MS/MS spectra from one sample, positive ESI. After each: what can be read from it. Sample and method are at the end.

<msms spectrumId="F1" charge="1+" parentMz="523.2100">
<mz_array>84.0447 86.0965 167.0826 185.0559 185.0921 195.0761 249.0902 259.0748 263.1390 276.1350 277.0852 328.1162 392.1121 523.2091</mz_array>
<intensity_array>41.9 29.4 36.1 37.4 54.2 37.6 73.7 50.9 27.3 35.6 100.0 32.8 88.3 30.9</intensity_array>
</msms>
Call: Low-mass fragments fit 86.0965 C5H12N+, 84.0447 C4H6NO+. Commonly read as 86.0965 (leucine or isoleucine immonium), 84.0447 (glutamate or glutamine fragment), though other structures fit. No formula scored well. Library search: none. Observed at 1.5 min.

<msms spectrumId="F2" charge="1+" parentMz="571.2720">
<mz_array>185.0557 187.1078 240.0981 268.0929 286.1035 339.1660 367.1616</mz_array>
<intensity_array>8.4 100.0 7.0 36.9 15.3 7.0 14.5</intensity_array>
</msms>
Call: Likely formula C24H38N6O10 ([M+H]+, ion C24H39N6O10+). (p = 0.83). Observed at 1.5 min.
Assigned peaks: 286.1035 = C11H16N3O6+; 268.0929 = C11H14N3O5+; 240.0981 = C10H14N3O4+; 187.1078 = C8H15N2O3+; 185.0557 = C7H9N2O4+

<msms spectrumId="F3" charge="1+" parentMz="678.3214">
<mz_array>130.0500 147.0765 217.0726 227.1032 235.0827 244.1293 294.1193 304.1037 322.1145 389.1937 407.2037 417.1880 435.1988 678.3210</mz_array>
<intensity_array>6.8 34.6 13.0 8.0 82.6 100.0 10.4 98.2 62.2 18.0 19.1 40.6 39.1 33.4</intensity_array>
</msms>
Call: Best ion formula, uncertain: C29H44N9O10+. (p = 0.85). Observed at 1.5 min.
Assigned peaks: 678.3210 = C29H44N9O10+ (precursor); 244.1293 = C10H18N3O4+; 235.0827 = C10H11N4O3+; 217.0726 = C10H9N4O2+; 147.0765 = C5H11N2O3+; 130.0500 = C5H8NO3+

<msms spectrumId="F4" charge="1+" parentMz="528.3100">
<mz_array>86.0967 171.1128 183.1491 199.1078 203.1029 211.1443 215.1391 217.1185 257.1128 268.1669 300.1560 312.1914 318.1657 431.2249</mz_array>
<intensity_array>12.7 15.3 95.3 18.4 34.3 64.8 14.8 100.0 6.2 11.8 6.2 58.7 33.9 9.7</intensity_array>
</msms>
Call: Low-mass fragments fit 86.0967 C5H12N+. Ranked ion formulas (unconfirmed): C26H46N3O6S+ 0.37. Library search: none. Observed at 1.5 min.

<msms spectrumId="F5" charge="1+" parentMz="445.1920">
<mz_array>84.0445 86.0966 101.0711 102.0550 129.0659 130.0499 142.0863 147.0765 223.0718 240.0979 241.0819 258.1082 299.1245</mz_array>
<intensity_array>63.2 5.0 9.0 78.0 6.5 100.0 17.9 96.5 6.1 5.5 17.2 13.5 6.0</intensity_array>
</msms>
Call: Probably not a sample metabolite as such: magnesium adduct ion, MgC16H36NO9Cl+. (p = 0.55). Observed at 1.6 min.

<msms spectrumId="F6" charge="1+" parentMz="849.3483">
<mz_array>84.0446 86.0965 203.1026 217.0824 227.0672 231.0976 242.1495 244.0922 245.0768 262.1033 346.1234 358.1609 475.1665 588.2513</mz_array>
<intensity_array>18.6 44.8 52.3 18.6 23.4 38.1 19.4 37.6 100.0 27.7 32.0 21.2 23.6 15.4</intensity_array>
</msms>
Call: Likely formula C33H52N8O18 ([M+H]+, ion C33H53N8O18+). (p = 0.86). Observed at 1.6 min.
Assigned peaks: 262.1033 = C9H16N3O6+; 245.0768 = C9H13N2O6+; 244.0922 = C9H14N3O5+; 242.1495 = C11H20N3O3+; 231.0976 = C9H15N2O5+; 203.1026 = C8H15N2O4+; 86.0965 = C5H12N+; 84.0446 = C4H6NO+

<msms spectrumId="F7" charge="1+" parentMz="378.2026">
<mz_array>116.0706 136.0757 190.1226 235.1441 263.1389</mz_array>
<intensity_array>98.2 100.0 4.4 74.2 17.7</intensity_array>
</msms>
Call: Tentatively Tyr-Val-Pro, CC(C)C(NC(=O)C(N)Cc1ccc(O)cc1)C(=O)N1CCCC1C(=O)O or a related isomer (C19H27N3O5, [M+H]+). (p = 0.52). Observed at 1.6 min.
Assigned peaks: 263.1389 = C14H19N2O3+; 235.1441 = C13H19N2O2+; 190.1226 = C12H16NO+; 136.0757 = C8H10NO+; 116.0706 = C5H10NO2+
Candidates for C19H27N3O5 [M+H]+, with the chance of each: Val-Tyr-Pro, CC(C)C(N)C(=O)NC(Cc1ccc(O)cc1)C(=O)N1CCCC1C(=O)O, p=27%; Tyr-Val-Pro, CC(C)C(NC(=O)C(N)Cc1ccc(O)cc1)C(=O)N1CCCC1C(=O)O, p=20%; something else, p=53%

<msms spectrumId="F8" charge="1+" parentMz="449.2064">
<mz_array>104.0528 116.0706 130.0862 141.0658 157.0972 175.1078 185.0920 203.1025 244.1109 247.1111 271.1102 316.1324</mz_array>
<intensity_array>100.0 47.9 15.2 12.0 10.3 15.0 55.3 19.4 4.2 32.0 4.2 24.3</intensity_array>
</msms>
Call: Tentatively CSCCC(NC(=O)C(NC(=O)C(N)C(C)O)C(C)O)C(=O)N1CCCC1C(=O)O or a related isomer (C18H32N4O7S, [M+H]+). (p = 0.55). Observed at 1.6 min.
Assigned peaks: 316.1324 = C13H22N3O4S+; 271.1102 = C12H19N2O3S+; 247.1111 = C10H19N2O3S+; 244.1109 = C10H18N3O2S+; 203.1025 = C8H15N2O4+; 185.0920 = C8H13N2O3+; 175.1078 = C7H15N2O3+; 157.0972 = C7H13N2O2+; 141.0658 = C6H9N2O2+; 130.0862 = C6H12NO2+; 116.0706 = C5H10NO2+; 104.0528 = C4H10NS+
Candidates for C18H32N4O7S [M+H]+, with the chance of each: CSCCC(NC(=O)C(NC(=O)C(N)C(C)O)C(C)O)C(=O)N1CCCC1C(=O)O, p=55%; something else, p=45%

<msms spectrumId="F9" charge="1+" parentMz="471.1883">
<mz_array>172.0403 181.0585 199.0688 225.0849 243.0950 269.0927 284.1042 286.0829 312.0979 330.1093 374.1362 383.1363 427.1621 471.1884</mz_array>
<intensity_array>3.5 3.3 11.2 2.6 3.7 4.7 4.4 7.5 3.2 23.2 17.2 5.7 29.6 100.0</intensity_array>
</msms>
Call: Likely CSCCC(NC(=O)C(NC(=O)C(N)C(C)O)C(C)O)C(=O)N1CCCC1C(=O)O or a close isomer (C18H32N4O7S, [M+Na]+). (p = 0.74). Observed at 1.6 min.
Assigned peaks: 471.1884 = C18H32N4NaO7S+ (precursor); 427.1621 = C16H28N4NaO6S+; 383.1363 = C14H24N4NaO5S+; 374.1362 = C13H25N3NaO6S+; 330.1093 = C11H21N3NaO5S+; 312.0979 = C11H19N3NaO4S+; 286.0829 = C9H17N3NaO4S+; 225.0849 = C8H14N2NaO4+; 199.0688 = C6H12N2NaO4+; 181.0585 = C6H10N2NaO3+
Candidates for C18H32N4O7S [M+Na]+, with the chance of each: CSCCC(NC(=O)C(NC(=O)C(N)C(C)O)C(C)O)C(=O)N1CCCC1C(=O)O, p=74%; something else, p=26%

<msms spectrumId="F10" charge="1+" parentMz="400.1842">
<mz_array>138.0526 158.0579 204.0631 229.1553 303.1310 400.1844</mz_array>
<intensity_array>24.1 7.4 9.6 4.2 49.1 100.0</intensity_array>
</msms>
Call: Tentatively Tyr-Val-Pro, CC(C)C(NC(=O)C(N)Cc1ccc(O)cc1)C(=O)N1CCCC1C(=O)O or a related isomer (C19H27N3O5, [M+Na]+). Likely class: Carboxylic acids and derivatives. (p = 0.52). Observed at 1.6 min.
Assigned peaks: 400.1844 = C19H27N3NaO5+ (precursor); 303.1310 = C14H20N2NaO4+; 204.0631 = C9H11NNaO3+; 158.0579 = C8H9NNaO+; 138.0526 = C5H9NNaO2+
Candidates for C19H27N3O5 [M+Na]+, with the chance of each: Tyr-Val-Pro, CC(C)C(NC(=O)C(N)Cc1ccc(O)cc1)C(=O)N1CCCC1C(=O)O, p=19%; Val-Tyr-Pro, CC(C)C(N)C(=O)NC(Cc1ccc(O)cc1)C(=O)N1CCCC1C(=O)O, p=12%; something else, p=69%

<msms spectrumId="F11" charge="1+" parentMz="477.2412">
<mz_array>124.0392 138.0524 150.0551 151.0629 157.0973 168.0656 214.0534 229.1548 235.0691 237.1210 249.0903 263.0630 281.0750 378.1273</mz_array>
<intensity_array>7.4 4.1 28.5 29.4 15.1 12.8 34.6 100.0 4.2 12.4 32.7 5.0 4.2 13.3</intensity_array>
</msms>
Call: Low-mass fragments fit 168.0656 C8H10NO3+, 157.0973 C7H13N2O2+. No formula scored well. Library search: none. Observed at 1.6 min.

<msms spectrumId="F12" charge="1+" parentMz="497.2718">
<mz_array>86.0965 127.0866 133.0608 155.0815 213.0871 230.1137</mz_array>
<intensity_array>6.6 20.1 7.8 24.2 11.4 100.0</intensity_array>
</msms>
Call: Tentatively CCC(C)C(NC(=O)C1CCCN1C(=O)CN)C(=O)N1CCCC1C(=O)NC(CC(N)=O)C(=O)O or a related isomer (C22H36N6O7, [M+H]+). (p = 0.52). Observed at 1.6 min.
Assigned peaks: 230.1137 = C9H16N3O4+; 213.0871 = C9H13N2O4+; 155.0815 = C7H11N2O2+; 133.0608 = C4H9N2O3+; 127.0866 = C6H11N2O+; 86.0965 = C5H12N+
Candidates for C22H36N6O7 [M+H]+, with the chance of each: CCC(C)C(NC(=O)C1CCCN1C(=O)CN)C(=O)N1CCCC1C(=O)NC(CC(N)=O)C(=O)O, p=30%; CC(C)CC(NC(=O)C1CCCN1C(=O)CN)C(=O)N1CCCC1C(=O)NC(CC(N)=O)C(=O)O (in silico), p=10%; something else, p=60%

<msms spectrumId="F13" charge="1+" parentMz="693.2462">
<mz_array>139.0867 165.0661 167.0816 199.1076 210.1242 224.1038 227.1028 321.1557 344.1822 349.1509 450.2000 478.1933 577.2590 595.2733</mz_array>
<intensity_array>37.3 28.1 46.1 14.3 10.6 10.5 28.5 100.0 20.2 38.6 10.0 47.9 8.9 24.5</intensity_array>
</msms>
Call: Best ion formula, uncertain: C26H42N6O14P+. (p = 0.55). Observed at 1.6 min.
Assigned peaks: 595.2733 = C26H39N6O10+; 210.1242 = C10H16N3O2+; 167.0816 = C8H11N2O2+; 165.0661 = C8H9N2O2+; 139.0867 = C7H11N2O+
Candidates for C26H41N6O14P [M+H]+, with the chance of each: CC(NC(=O)C1CCC(=O)N1)C(=O)NC(COP(=O)(O)O)C(=O)N1CCCC1C(=O)NC(CCC(=O)O)C(=O)NC(C(=O)O)C(C)C (in silico), p=13%; something else, p=87%

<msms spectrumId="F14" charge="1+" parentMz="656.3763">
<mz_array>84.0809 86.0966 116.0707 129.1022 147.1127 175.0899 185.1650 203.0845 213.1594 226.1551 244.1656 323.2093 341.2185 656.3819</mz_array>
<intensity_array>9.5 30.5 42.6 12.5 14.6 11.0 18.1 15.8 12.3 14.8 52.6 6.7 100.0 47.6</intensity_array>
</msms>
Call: Best ion formula, uncertain: C30H54N7O7S+. (p = 0.67). Observed at 1.7 min.
Assigned peaks: 656.3819 = C30H54N7O7S+ (precursor); 341.2185 = C16H29N4O4+; 244.1656 = C11H22N3O3+; 226.1551 = C11H20N3O2+; 213.1594 = C11H21N2O2+; 203.0845 = C8H15N2O2S+; 185.1650 = C10H21N2O+; 175.0899 = C7H15N2OS+; 147.1127 = C6H15N2O2+; 129.1022 = C6H13N2O+; 116.0707 = C5H10NO2+; 86.0966 = C5H12N+; 84.0809 = C5H10N+

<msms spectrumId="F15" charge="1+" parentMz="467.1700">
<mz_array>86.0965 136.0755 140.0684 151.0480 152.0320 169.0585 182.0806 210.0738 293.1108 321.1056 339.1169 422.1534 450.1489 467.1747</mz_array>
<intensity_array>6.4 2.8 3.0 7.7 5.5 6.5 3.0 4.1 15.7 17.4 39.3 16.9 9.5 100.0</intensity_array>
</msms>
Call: Low-mass fragments fit 86.0965 C5H12N+. Commonly read as 86.0965 (leucine or isoleucine immonium), though other structures fit. No formula scored well. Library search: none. Observed at 1.7 min.

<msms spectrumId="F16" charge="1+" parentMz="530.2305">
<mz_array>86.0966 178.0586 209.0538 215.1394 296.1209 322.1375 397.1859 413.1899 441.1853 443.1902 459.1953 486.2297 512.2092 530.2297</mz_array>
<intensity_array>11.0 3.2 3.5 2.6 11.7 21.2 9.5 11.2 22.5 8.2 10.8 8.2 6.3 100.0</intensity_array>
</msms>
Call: Low-mass fragments fit 86.0966 C5H12N+. Commonly read as 86.0966 (leucine or isoleucine immonium), though other structures fit. No formula scored well. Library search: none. Observed at 1.7 min.

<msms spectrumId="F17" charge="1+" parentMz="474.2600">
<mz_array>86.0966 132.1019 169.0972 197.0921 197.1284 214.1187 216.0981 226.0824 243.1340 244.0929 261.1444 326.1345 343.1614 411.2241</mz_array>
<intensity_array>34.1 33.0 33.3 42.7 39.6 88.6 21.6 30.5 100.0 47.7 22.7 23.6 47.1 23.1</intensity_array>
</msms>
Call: Ranked ion formulas (unconfirmed): C25H36N3O6+ 0.79. Top candidate: [M+H]+ of C25H35N3O6. Under C25H36N3O6+: fragment formulas: 326.1345 C14H20N3O6+, 261.1444 C11H21N2O5+, 244.0929 C9H14N3O5+, 243.1340 C11H19N2O4+, 226.0824 C9H12N3O4+, 216.0981 C8H14N3O4+, 214.1187 C9H16N3O3+, 197.1284 C10H17N2O2+, 197.0921 C9H13N2O3+, 169.0972 C8H13N2O2+, 132.1019 C6H14NO2+, 86.0966 C5H12N+. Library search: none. Observed at 1.7 min.

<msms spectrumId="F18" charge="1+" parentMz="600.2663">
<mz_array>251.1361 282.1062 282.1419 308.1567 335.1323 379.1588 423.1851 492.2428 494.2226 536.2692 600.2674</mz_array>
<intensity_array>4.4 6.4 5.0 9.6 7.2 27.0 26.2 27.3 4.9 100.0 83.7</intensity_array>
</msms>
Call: Likely formula C24H43N5O9S ([M+Na]+, ion C24H43N5NaO9S+). Another ion of the same compound would help confirm this. (p = 0.74). Observed at 1.7 min.
Assigned peaks: 600.2674 = C24H43N5NaO9S+ (precursor); 536.2692 = C23H39N5NaO8+; 494.2226 = C20H33N5NaO8+; 492.2428 = C21H35N5NaO7+; 308.1567 = C10H22N5O6+

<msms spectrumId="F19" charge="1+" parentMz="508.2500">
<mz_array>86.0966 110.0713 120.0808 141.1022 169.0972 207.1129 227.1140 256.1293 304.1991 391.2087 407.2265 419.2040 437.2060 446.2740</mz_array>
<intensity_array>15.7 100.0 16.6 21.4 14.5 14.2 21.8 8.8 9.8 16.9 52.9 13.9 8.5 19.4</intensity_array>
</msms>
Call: Likely formula C22H33N7O7 ([M+H]+, ion C22H34N7O7+). A better scan would help confirm this. (p = 0.81). Observed at 1.7 min.
Assigned peaks: 419.2040 = C19H27N6O5+; 391.2087 = C18H27N6O4+; 304.1991 = C12H26N5O4+; 256.1293 = C11H18N3O4+; 227.1140 = C9H15N4O3+; 207.1129 = C11H15N2O2+; 169.0972 = C8H13N2O2+; 141.1022 = C7H13N2O+; 120.0808 = C8H10N+; 110.0713 = C5H8N3+; 86.0966 = C5H12N+
Candidates for C22H33N7O7 [M+H]+, with the chance of each: CCC(C)C(NC(=O)CNC(=O)C1CCC(=O)N1)C(=O)NC(Cc1cnc[nH]1)C(=O)NC(C)C(=O)O (in silico), p=15%; something else, p=85%

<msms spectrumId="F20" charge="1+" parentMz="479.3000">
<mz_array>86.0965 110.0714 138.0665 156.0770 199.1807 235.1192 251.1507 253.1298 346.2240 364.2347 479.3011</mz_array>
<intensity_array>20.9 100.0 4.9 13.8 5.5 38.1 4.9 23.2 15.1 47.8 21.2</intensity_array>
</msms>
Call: Low-mass fragments fit 156.0770 C6H10N3O2+, 110.0714 C5H8N3+, 86.0965 C5H12N+. Commonly read as 110.0714 (histidine immonium), 86.0965 (leucine or isoleucine immonium), though other structures fit. No formula scored well. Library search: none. Observed at 1.7 min.

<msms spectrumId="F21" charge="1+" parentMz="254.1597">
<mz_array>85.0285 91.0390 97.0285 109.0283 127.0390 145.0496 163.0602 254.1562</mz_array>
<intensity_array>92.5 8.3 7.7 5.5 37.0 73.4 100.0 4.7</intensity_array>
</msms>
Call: Likely formula C10H20O6 ([M+NH4]+, ion C10H24NO6+). Some main peaks are unassigned, so the spectrum may be mixed. Observed at 1.7 min.

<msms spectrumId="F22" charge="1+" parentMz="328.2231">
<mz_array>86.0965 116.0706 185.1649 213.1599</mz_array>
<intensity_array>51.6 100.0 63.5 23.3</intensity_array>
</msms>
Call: Tentatively Leu-Val-Pro, CC(C)CC(N)C(=O)NC(C(=O)N1CCCC1C(=O)O)C(C)C or a related isomer (C16H29N3O4, [M+H]+). (p = 0.52). Observed at 1.7 min.
Assigned peaks: 213.1599 = C11H21N2O2+; 185.1649 = C10H21N2O+; 116.0706 = C5H10NO2+; 86.0965 = C5H12N+
Candidates for C16H29N3O4 [M+H]+, with the chance of each: Ile-Val-Pro, CCC(C)C(N)C(=O)NC(C(=O)N1CCCC1C(=O)O)C(C)C, p=10%; Val-Ile-Pro, CCC(C)C(NC(=O)C(N)C(C)C)C(=O)N1CCCC1C(=O)O, p=8%; Leu-Val-Pro, CC(C)CC(N)C(=O)NC(C(=O)N1CCCC1C(=O)O)C(C)C, p=6%; Val-Leu-Pro, CC(C)CC(NC(=O)C(N)C(C)C)C(=O)N1CCCC1C(=O)O, p=4%; something else, p=72%

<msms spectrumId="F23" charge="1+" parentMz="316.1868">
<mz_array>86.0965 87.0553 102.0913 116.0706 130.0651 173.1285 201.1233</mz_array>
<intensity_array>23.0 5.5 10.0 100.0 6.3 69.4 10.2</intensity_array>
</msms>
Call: Likely formula C14H25N3O5 ([M+H]+, ion C14H26N3O5+). (p = 0.98). Observed at 1.8 min.
Assigned peaks: 201.1233 = C9H17N2O3+; 173.1285 = C8H17N2O2+; 130.0651 = C9H8N+; 116.0706 = C5H10NO2+; 102.0913 = C5H12NO+; 87.0553 = C3H7N2O+; 86.0965 = C5H12N+
Candidates for C14H25N3O5 [M+H]+, with the chance of each: Ser-Ile-Pro, CCC(C)C(NC(=O)C(N)CO)C(=O)N1CCCC1C(=O)O, p=22%; Ser-Leu-Pro, CC(C)CC(NC(=O)C(N)CO)C(=O)N1CCCC1C(=O)O, p=17%; something else, p=61%

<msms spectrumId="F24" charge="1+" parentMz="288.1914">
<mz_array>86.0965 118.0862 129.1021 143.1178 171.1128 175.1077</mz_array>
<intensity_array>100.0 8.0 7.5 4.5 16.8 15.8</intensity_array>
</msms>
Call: Tentatively Ile-Gly-Val, CCC(C)C(N)C(=O)NCC(=O)NC(C(=O)O)C(C)C or a related isomer (C13H25N3O4, [M+H]+). Likely class: Polypeptides. (p = 0.57). Observed at 1.8 min.
Assigned peaks: 175.1077 = C7H15N2O3+; 171.1128 = C8H15N2O2+; 143.1178 = C7H15N2O+; 129.1021 = C6H13N2O+; 118.0862 = C5H12NO2+; 86.0965 = C5H12N+
Candidates for C13H25N3O4 [M+H]+, with the chance of each: Ile-Gly-Val, CCC(C)C(N)C(=O)NCC(=O)NC(C(=O)O)C(C)C, p=57%; Leu-Gly-Val, CC(C)CC(N)C(=O)NCC(=O)NC(C(=O)O)C(C)C, p=6%; something else, p=37%

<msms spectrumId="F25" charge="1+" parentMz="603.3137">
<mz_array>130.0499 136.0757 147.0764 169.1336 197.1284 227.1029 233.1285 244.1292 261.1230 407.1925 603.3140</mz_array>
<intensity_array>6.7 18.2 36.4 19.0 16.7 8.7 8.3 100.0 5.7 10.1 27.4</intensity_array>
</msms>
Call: Likely CC(C)C(N)C(=O)N1CCCC1C(=O)NC(Cc1ccc(O)cc1)C(=O)N1CCCC1C(=O)NC(CCC(N)=O)C(=O)O or a close isomer (C29H42N6O8, [M+H]+). (p = 0.78). Observed at 1.8 min.
Assigned peaks: 603.3140 = C29H43N6O8+ (precursor); 407.1925 = C19H27N4O6+; 261.1230 = C14H17N2O3+; 244.1292 = C10H18N3O4+; 233.1285 = C13H17N2O2+; 227.1029 = C10H15N2O4+; 197.1284 = C10H17N2O2+; 169.1336 = C9H17N2O+; 147.0764 = C5H11N2O3+; 136.0757 = C8H10NO+; 130.0499 = C5H8NO3+
Candidates for C29H42N6O8 [M+H]+, with the chance of each: CC(C)C(N)C(=O)N1CCCC1C(=O)NC(Cc1ccc(O)cc1)C(=O)N1CCCC1C(=O)NC(CCC(N)=O)C(=O)O, p=78%; something else, p=22%

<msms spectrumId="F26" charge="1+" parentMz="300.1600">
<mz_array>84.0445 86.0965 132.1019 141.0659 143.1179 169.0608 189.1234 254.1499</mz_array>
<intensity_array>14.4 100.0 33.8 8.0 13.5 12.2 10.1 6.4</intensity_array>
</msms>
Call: Ranked ion formulas (unconfirmed): C18H22NO3+ 0.83. Top candidate: [M+H]+ of C18H21NO3. Under C18H22NO3+: assigned ions: 132.1019 C6H14NO2+, 86.0965 C5H12N+, 84.0445 C4H6NO+. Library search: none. Observed at 1.8 min.

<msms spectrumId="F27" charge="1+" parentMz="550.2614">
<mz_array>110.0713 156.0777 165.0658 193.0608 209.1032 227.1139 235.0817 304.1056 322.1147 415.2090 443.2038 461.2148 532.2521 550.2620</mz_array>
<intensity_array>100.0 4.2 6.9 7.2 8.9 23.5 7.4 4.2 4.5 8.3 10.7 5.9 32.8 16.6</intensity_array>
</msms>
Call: Likely formula C24H35N7O8 ([M+H]+, ion C24H36N7O8+). A better scan would help confirm this. (p = 0.79). Observed at 1.8 min.
Assigned peaks: 550.2620 = C24H36N7O8+ (precursor); 532.2521 = C24H34N7O7+; 461.2148 = C21H29N6O6+; 443.2038 = C21H27N6O5+; 322.1147 = C13H16N5O5+; 227.1139 = C9H15N4O3+; 209.1032 = C9H13N4O2+; 193.0608 = C9H9N2O3+; 165.0658 = C8H9N2O2+; 156.0777 = C6H10N3O2+; 110.0713 = C5H8N3+

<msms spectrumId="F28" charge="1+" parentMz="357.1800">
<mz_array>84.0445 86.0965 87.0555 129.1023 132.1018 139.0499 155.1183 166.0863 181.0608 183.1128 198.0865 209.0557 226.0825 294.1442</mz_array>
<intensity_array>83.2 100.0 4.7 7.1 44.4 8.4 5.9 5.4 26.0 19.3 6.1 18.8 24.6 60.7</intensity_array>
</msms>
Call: Low-mass fragments fit 155.1183 C8H15N2O+, 139.0499 C6H7N2O2+, 129.1023 C6H13N2O+, 86.0965 C5H12N+, 84.0445 C4H6NO+. Commonly read as 86.0965 (leucine or isoleucine immonium), 84.0445 (glutamate or glutamine fragment), though other structures fit. No formula scored well. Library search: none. Observed at 1.8 min.

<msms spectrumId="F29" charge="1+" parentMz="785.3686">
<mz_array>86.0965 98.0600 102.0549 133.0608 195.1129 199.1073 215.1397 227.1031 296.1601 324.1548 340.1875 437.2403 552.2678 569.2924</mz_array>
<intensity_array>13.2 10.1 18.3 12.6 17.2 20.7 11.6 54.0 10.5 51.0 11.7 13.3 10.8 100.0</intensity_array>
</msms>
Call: Likely formula C33H52N8O14 ([M+H]+, ion C33H53N8O14+). (p = 0.81). Observed at 1.8 min.
Assigned peaks: 324.1548 = C15H22N3O5+; 296.1601 = C14H22N3O4+; 215.1397 = C10H19N2O3+; 199.1073 = C9H15N2O3+; 195.1129 = C10H15N2O2+; 133.0608 = C4H9N2O3+; 102.0549 = C4H8NO2+; 98.0600 = C5H8NO+; 86.0965 = C5H12N+

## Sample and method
Organism or sample type: Bacillus subtilis
MS platform: Q Exactive
Preparation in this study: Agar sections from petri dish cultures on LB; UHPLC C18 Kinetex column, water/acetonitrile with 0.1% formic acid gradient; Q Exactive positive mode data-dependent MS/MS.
This injection: medium: LB agar; genotype: wild type; time: 24 h
Project: Pseud Bac timecourse 2
Accession: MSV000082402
